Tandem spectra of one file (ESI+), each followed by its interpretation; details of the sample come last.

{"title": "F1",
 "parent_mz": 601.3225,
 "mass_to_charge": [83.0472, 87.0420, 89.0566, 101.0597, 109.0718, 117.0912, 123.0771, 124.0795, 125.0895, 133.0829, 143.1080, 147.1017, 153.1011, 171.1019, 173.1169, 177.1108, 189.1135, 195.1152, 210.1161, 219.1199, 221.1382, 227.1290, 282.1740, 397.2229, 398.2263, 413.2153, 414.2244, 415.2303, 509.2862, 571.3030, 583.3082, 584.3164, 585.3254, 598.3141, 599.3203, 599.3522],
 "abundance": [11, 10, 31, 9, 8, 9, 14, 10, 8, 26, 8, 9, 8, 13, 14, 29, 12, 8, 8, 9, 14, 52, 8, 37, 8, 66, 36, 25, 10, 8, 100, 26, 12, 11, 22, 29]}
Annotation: Best ion formula, uncertain: C30H49O12+. (p = 0.57). Retention time: 4.9 min.
Peak formulas, by exact mass: 584.3164 C30H48O11+• | 583.3082 C30H47O11+ (H2O lost) | 415.2303 C21H35O8+ (C9H14O4 lost) | 414.2244 C21H34O8+• | 413.2153 C21H33O8+ (C9H16O4 lost) | 221.1382 C10H21O5+ | 195.1152 C15H15+ | 173.1169 C9H17O3+ | 147.1017 C7H15O3+ | 117.0912 C6H13O2+ | 101.0597 C5H9O2+

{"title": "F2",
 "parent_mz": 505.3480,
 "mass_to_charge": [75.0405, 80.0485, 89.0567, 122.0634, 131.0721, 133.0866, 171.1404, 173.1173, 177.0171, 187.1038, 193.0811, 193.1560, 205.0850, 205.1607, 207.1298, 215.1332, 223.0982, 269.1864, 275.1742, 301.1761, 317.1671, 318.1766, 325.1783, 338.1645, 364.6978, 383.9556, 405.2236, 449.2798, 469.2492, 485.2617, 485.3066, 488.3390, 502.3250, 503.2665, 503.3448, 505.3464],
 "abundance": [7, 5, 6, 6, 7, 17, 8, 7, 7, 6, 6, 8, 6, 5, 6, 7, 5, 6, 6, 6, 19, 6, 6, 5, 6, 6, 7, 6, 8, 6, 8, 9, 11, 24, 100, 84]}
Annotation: Best ion formula, uncertain: C28H50NaO6+. This scan alone may not settle the call. Retention time: 4.9 min.

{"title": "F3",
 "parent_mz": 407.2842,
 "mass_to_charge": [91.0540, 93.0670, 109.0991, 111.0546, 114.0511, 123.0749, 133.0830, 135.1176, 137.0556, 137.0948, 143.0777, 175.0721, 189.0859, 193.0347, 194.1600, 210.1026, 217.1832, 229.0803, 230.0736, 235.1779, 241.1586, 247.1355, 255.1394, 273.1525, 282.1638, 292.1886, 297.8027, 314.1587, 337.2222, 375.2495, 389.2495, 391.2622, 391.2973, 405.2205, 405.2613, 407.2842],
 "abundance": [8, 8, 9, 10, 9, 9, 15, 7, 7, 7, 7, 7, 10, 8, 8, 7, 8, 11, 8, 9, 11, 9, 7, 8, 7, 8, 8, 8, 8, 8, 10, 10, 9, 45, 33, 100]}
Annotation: Small ions: 111.0546 C5H7N2O+, 91.0540 C7H7+. Retention time: 4.9 min.
